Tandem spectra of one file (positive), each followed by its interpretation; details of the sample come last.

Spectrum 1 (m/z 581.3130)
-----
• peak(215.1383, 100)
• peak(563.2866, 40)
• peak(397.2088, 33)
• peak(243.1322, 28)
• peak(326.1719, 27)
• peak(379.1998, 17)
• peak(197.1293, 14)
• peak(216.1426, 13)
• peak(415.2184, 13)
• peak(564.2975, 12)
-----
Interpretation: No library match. No confident formula. Retention time: 3.5 min.

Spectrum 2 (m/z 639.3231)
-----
• peak(263.1380, 100) [C14H19N2O3+]
• peak(295.1634, 90) [C15H23N2O4+]
• peak(323.1584, 49) [C16H23N2O5+]
• peak(265.1527, 39) [C14H21N2O3+]
• peak(293.1476, 38) [C15H21N2O4+]
• peak(313.1724, 26)
• peak(120.0808, 25)
• peak(440.2174, 25) [C26H32O6+•]
• peak(116.0693, 22)
• peak(279.1296, 17) [C9H19N4O6+]
-----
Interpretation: Ion formula probably C30H47N4O11+. Estimated probability 0.64. Retention time: 3.5 min.
Candidates for C30H46N4O11 [M+H]+, with the chance of each: 0.14 CC(C)CC(NC(=O)C(NCC(=O)C(O)C(O)C(O)CO)C(C)O)C(=O)NC(Cc1ccccc1)C(=O)N1CCCC1C(=O)O (in silico); 0.86 none of these

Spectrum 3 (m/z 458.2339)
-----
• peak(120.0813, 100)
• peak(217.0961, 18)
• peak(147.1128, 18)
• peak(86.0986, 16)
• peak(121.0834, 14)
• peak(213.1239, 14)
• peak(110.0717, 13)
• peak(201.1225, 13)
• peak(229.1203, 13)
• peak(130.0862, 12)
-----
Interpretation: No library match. No confident formula. Small ions: 147.1128 C6H15N2O2+, 130.0862 C6H12NO2+. Retention time: 3.7 min.

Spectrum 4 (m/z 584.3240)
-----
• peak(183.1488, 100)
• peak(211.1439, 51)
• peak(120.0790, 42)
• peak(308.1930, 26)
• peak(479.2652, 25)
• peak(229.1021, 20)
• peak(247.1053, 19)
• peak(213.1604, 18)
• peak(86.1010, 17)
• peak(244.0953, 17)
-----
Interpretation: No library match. No confident formula. Retention time: 3.7 min.

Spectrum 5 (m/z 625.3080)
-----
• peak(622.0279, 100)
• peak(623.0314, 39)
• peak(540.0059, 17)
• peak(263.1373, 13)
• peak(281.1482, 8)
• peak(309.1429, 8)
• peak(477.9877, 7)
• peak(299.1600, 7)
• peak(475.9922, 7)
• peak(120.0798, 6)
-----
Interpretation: Ion C29H45N4O11+, likely [M+H]+ of C29H44N4O11; structure open. Much of the strong signal is not assigned to this ion. Retention time: 3.8 min.

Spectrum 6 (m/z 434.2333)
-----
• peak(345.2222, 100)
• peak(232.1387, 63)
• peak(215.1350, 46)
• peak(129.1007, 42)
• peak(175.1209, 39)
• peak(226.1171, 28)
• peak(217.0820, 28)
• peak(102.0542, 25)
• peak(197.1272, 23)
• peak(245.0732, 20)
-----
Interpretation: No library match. No confident formula. Small ions: 102.0542 C4H8NO2+. Retention time: 3.8 min.

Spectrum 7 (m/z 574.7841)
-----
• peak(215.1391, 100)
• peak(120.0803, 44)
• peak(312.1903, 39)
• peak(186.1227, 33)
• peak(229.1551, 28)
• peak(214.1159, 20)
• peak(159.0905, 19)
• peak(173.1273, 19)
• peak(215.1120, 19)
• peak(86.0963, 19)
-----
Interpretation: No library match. No confident formula. Small ions: 159.0905 C10H11N2+, 86.0963 C5H12N+. Retention time: 3.8 min.

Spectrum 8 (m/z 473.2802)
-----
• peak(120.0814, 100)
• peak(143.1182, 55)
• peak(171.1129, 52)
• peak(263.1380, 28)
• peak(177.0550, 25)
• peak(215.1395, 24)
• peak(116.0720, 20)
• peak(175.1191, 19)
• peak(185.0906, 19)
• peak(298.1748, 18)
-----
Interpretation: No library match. No confident formula. Small ions: 143.1182 C7H15N2O+. Retention time: 3.9 min.

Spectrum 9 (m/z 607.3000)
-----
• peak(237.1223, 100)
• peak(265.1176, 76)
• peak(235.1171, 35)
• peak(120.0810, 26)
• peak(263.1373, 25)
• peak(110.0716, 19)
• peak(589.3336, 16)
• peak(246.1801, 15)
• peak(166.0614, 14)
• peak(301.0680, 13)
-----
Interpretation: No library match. No confident formula. Retention time: 3.9 min.

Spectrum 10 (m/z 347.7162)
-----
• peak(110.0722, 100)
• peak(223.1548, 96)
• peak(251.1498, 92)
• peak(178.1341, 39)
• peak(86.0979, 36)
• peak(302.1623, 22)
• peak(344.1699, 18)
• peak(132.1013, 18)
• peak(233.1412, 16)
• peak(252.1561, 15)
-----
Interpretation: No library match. No confident formula. Retention time: 3.9 min.

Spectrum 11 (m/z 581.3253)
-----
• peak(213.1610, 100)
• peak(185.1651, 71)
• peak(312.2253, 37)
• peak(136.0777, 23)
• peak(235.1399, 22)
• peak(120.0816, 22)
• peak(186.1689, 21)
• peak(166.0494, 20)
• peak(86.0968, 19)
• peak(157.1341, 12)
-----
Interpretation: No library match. No confident formula. Small ions: 86.0968 C5H12N+. Retention time: 4.0 min.

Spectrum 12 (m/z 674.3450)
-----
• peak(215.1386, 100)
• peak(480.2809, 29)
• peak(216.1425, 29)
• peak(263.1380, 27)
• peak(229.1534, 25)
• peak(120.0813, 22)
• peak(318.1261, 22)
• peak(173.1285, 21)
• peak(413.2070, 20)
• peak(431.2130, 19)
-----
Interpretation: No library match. No confident formula. Retention time: 4.0 min.

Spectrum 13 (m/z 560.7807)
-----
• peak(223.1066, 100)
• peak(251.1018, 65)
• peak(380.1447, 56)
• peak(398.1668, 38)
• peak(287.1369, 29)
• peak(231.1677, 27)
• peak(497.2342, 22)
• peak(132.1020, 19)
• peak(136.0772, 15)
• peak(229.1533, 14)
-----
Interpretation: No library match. No confident formula. Small ions: 132.1020 C6H14NO2+. Retention time: 4.1 min.

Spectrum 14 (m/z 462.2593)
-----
• peak(120.0810, 100)
• peak(172.1320, 55) [C9H18NO2+]
• peak(116.0710, 32) [C5H10NO2+]
• peak(86.0978, 23)
• peak(129.1009, 23)
• peak(263.1326, 18)
• peak(200.1249, 18)
• peak(121.0858, 16)
• peak(173.1363, 13)
• peak(287.1361, 11) [C13H21NO6+•]
-----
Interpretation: Ion formula probably C24H36N3O6+. Estimated probability 0.89. Retention time: 4.3 min.
Candidates for C24H35N3O6 [M+H]+, with the chance of each: 0.12 CC(C)CC(NC(=O)CC(C)O)C(=O)NC(Cc1ccccc1)C(=O)N1CCCC1C(=O)O (in silico); 0.88 none of these

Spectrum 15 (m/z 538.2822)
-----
• peak(148.0031, 100)
• peak(248.1737, 63)
• peak(502.2566, 23)
• peak(110.0711, 18)
• peak(413.2659, 15) [C24H38NaO4+ (C2H7NO3S lost)]
• peak(159.0917, 14)
• peak(181.0939, 14)
• peak(538.2792, 12) [precursor]
• peak(520.2734, 11)
• peak(249.1690, 10) [C12H25O5+]
-----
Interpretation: Ion formula probably C26H45NNaO7S+. Estimated probability 0.76. Retention time: 4.3 min.

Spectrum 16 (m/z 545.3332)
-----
• peak(176.1061, 100) [C11H14NO+]
• peak(289.1907, 22) [C17H25N2O2+]
• peak(177.1106, 10)
• peak(116.0704, 5) [C5H10NO2+]
• peak(229.1520, 4)
• peak(290.1873, 4)
• peak(317.1862, 4)
• peak(86.0962, 3)
-----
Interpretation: Ion C29H45N4O6+, likely [M+H]+ of C29H44N4O6; structure open. Estimated probability 0.76. Retention time: 4.3 min.

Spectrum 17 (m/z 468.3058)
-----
• peak(110.0711, 100) [C5H8N3+]
• peak(156.0760, 66) [C6H10N3O2+]
• peak(468.3081, 19) [precursor]
• peak(111.0722, 14)
• peak(422.2991, 14) [C23H40N3O4+ (CH2O2 lost)]
• peak(120.0834, 11)
• peak(109.1020, 9)
• peak(93.0453, 8) [C5H5N2+]
• peak(95.0882, 6)
• peak(125.0952, 6) [C8H13O+]
-----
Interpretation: Ion C24H42N3O6+, likely [M+H]+ of C24H41N3O6; structure open. Likely class: Carboxylic acids and derivatives. Estimated probability 0.88. Retention time: 4.4 min.

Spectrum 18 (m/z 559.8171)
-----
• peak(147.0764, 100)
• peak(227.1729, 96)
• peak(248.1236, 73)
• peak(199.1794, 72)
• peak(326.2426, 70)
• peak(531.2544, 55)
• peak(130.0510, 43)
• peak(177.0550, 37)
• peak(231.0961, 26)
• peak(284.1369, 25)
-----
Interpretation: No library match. No confident formula. Small ions: 147.0764 C5H11N2O3+. Retention time: 4.4 min.

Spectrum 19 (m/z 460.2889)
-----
• peak(130.0490, 100) [C5H8NO3+]
• peak(84.0464, 41)
• peak(102.0571, 35)
• peak(148.0604, 32) [C5H10NO4+]
• peak(120.0816, 24)
• peak(149.1317, 15) [C11H17+]
• peak(109.1027, 13)
• peak(228.0431, 12)
• peak(389.2506, 9) [C20H37O7+ (C3H5NO lost)]
• peak(147.1189, 8)
-----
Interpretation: Ion formula probably C23H42NO8+. Estimated probability 0.80. Retention time: 4.7 min.

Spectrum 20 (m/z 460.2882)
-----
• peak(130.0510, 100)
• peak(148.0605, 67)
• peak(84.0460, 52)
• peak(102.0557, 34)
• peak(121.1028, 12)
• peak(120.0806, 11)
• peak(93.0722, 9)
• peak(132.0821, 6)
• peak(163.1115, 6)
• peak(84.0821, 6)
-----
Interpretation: Ion formula probably C23H42NO8+. A better scan would help confirm this. Retention time: 4.7 min.

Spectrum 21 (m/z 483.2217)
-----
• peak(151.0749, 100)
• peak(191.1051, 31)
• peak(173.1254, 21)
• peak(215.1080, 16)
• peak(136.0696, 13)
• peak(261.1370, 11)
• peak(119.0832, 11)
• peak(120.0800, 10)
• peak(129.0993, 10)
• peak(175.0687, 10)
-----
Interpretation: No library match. No confident formula. Retention time: 4.8 min.

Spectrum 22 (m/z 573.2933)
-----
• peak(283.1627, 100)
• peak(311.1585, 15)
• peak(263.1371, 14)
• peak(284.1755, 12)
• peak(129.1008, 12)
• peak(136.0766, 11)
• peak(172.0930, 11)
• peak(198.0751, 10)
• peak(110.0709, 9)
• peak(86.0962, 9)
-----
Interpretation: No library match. No confident formula. Small ions: 110.0709 C5H8N3+, 86.0962 C5H12N+. Retention time: 5.1 min.

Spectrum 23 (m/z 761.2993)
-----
• peak(299.1360, 100) [C14H21NO6+•]
• peak(475.1708, 64) [C23H27N2O9+]
• peak(476.1659, 19) [C22H26N3O9+]
• peak(300.1359, 16)
• peak(129.1043, 6)
• peak(457.1515, 6)
• peak(475.0986, 5) [C21H19N2O11+]
• peak(84.0432, 4)
• peak(543.2614, 4)
• peak(458.1672, 4)
-----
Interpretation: [M+H]+ of C39H44N4O12; a weak lead is Bilirubin glucuronide, C=CC1=C(C)C(=Cc2[nH]c(Cc3[nH]c(C=C4NC(=O)C(C)=C4C=C)c(C)c3CCC(=O)O)c(CCC(=O)OC3OC(C(=O)O)C(O)C(O)C3O)c2C)NC1=O or something close to it. Likely class: Tetrapyrroles and derivatives. Estimated probability 0.52. Retention time: 5.8 min.
Candidates for C39H44N4O12 [M+H]+, with the chance of each: 0.23 Bilirubin glucuronide, C=CC1=C(C)C(=Cc2[nH]c(Cc3[nH]c(C=C4NC(=O)C(C)=C4C=C)c(C)c3CCC(=O)O)c(CCC(=O)OC3OC(C(=O)O)C(O)C(O)C3O)c2C)NC1=O; 0.21 mono(glucosyluronic acid)bilirubin, C=CC1=C(C)C(=Cc2[nH]c(Cc3[nH]c(C=C4NC(=O)C(C)=C4C=C)c(C)c3CCC(=O)OC3OC(C(=O)O)C(O)C(O)C3O)c(CCC(=O)O)c2C)NC1=O; 0.03 C=CC1=C(C)C(=Cc2[nH]c(Cc3[nH]c(C=C4NC(=O)C(C)=C4C=C)c(C)c3CCC(=O)O)c(CCC(=O)OC3C(O)C(O)OC(C(=O)O)C3O)c2C)NC1=O; 0.03 C=CC1=C(C)C(=Cc2[nH]c(Cc3[nH]c(C=C4NC(=O)C(C)=C4C=C)c(C)c3CCC(=O)O)c(CCC(=O)OC3C(O)OC(C(=O)O)C(O)C3O)c2C)NC1=O; 0.50 none of these

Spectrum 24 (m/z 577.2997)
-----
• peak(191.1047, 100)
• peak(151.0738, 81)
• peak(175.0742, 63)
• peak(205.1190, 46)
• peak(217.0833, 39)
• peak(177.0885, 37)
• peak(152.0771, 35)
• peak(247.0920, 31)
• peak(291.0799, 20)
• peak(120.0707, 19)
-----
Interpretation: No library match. No confident formula. Retention time: 6.1 min.

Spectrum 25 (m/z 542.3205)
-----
• peak(184.0729, 100)
• peak(146.9824, 22) [C2H5NaO4P+]
• peak(337.2755, 10) [C24H35N+•]
• peak(483.2407, 7)
• peak(338.2770, 4)
• peak(124.9982, 4)
-----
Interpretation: The ion is C26H50NNaO7P+. A better scan would help confirm this. Estimated probability 0.96. Retention time: 6.4 min.

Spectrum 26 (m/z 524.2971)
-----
• peak(339.2884, 100) [C21H39O3+ (C3H8NO6P lost)]
• peak(184.0733, 34) [C5H15NO4P+]
• peak(155.0102, 21) [C3H8O5P+]
• peak(340.2904, 19)
• peak(98.9835, 18) [H4O4P+]
• peak(173.0211, 14) [C3H10O6P+]
• peak(341.2982, 14)
• peak(95.0828, 12)
• peak(88.0401, 12) [C3H6NO2+]
• peak(265.2473, 11)
-----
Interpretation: Ion C24H47NO9P+, likely [M+H]+ of C24H46NO9P; structure open. Likely class: Glycerophospholipids. A better scan would help confirm this. Estimated probability 0.75. Retention time: 6.6 min.

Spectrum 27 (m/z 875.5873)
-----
• peak(438.2971, 100)
• peak(439.3015, 22)
• peak(284.2946, 11) [C18H38NO+]
• peak(420.2866, 11)
• peak(266.2827, 10) [C18H36N+]
• peak(440.3034, 4)
• peak(155.0109, 4)
-----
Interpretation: Likely the lipid LPE O-16:1 (C21H44NO6P, [2M+H]+). This ion alone may not settle the call. Estimated probability 0.82. Retention time: 6.8 min.

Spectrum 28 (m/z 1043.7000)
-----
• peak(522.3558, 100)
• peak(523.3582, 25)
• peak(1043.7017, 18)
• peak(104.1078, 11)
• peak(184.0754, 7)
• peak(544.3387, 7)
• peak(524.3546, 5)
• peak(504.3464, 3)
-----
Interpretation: The ion is C52H105N2O14P2+. Much of the strong signal is not assigned to this ion. Retention time: 6.8 min.

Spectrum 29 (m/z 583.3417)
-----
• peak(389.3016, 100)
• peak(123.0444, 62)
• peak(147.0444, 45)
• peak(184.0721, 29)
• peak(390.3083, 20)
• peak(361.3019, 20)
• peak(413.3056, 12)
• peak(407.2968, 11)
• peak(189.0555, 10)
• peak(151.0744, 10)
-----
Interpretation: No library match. No confident formula. Small ions: 123.0444 C7H7O2+. Retention time: 6.9 min.

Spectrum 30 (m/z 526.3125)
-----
• peak(341.3040, 100) [C21H41O3+ (C3H8NO6P lost)]
• peak(342.3079, 25)
• peak(184.0728, 22) [C5H15NO4P+]
• peak(95.0872, 11)
• peak(285.2792, 10) [C18H37O2+]
• peak(104.1077, 8) [C5H14NO+]
• peak(354.3007, 7) [C21H40NO3+ (C3H9O6P lost)]
• peak(173.0236, 6)
• peak(106.0515, 5)
• peak(98.9866, 4)
-----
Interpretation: Tentatively the lipid LPS 18:0 (C24H48NO9P, [M+H]+). Estimated probability 0.56. Retention time: 6.9 min.

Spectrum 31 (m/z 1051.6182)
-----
• peak(526.3146, 100)
• peak(341.3050, 61) [C21H41O3+]
• peak(508.3030, 29)
• peak(527.3181, 27)
• peak(421.2707, 21)
• peak(106.0515, 13) [C6H6N2+•]
• peak(342.3047, 13)
• peak(509.3080, 10)
• peak(354.3031, 6)
• peak(422.2727, 5)
-----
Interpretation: The ion is C48H97N2O18P2+. Likely class: Glycerophospholipids. Estimated probability 0.95. Retention time: 7.1 min.

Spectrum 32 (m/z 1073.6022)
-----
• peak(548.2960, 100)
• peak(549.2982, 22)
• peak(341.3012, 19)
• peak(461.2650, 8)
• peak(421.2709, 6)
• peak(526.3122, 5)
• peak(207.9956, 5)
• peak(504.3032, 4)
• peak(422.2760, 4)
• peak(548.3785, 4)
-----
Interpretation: Ion formula probably C48H96N2NaO18P2+. Much of the strong signal is not assigned to this ion. Retention time: 7.1 min.

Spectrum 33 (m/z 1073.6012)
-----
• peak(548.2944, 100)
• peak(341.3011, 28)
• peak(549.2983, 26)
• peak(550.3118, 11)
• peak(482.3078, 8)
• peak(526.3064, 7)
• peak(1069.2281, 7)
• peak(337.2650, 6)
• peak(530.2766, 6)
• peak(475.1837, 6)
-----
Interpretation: Ion formula probably C48H96N2NaO18P2+. Much of the strong signal is not assigned to this ion. Retention time: 7.1 min.

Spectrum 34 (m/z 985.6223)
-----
• peak(504.3055, 100)
• peak(505.3075, 25)
• peak(184.0746, 15) [C12H10NO+]
• peak(461.2570, 14)
• peak(504.2439, 14)
• peak(342.3176, 10)
• peak(524.3673, 10)
• peak(482.3289, 8)
• peak(526.2974, 8)
• peak(462.2655, 7)
-----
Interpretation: Ion formula probably C46H96N2NaO14P2+. Estimated probability 0.78. Retention time: 7.3 min.

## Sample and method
Organism or sample type: Mus musculus
Instrument: maXis
Sample: extract: methanol-water (7:3); health: healthy; background: antibiotic treated (ampicillin, vancomycin, neomycin, metronidazole); material: caecum; method: C18 reverse phase, ESI positive, maXis Impact HD; treatment: gavage of phenylalanocholic, leucocholic and tyrosocholic acid mix
Title: Antibiotic Mice All Tissue
Repository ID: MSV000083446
